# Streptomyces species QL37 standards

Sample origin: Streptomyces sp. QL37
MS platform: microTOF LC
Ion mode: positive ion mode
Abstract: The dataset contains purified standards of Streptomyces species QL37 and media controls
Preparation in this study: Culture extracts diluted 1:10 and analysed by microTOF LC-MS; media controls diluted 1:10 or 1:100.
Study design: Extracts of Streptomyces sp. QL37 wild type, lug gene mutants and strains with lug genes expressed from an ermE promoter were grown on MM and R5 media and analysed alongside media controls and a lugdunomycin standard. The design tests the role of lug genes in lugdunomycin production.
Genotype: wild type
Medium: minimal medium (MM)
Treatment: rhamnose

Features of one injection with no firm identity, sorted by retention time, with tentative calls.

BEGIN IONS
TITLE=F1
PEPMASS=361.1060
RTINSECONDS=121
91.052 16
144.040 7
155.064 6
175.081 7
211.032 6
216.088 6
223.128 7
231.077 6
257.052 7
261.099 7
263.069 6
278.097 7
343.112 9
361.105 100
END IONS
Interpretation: Composition C20H18NaO5+; not identified further. Another ion of the same compound would help confirm this.

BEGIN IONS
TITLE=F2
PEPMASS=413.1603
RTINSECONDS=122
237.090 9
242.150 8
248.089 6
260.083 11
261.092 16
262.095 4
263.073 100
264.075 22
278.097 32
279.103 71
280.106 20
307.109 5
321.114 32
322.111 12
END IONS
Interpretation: Ranked ion formulas (unconfirmed): C19H26KN4O4+ (score 0.76, explains 100%). Top candidate: [M+K]+ of C19H26N4O4. If C19H26KN4O4+: main product ions: 321.114 C16H18KN4O+, 278.097 C16H17KNO+, 242.150 C11H20N3O3+.

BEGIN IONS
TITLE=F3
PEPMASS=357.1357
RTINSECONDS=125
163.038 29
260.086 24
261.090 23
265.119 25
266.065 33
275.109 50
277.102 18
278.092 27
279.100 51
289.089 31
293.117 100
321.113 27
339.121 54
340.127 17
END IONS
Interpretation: Ion C20H21O6+, likely [M+H]+ of C20H20O6; structure open. Confidence 0.78.
Assigned peaks: 339.121 C20H19O5+ loss of H2O; 321.113 C20H17O4+ loss of 2 H2O; 293.117 C19H17O3+ loss of CH2O2 + H2O; 289.089 C19H13O3+ loss of CH8O3; 279.100 C18H15O3+ loss of C2H6O3; 275.109 C19H15O2+ loss of CH6O4; 261.090 C18H13O2+ loss of C2H8O4; 163.038 C9H7O3+
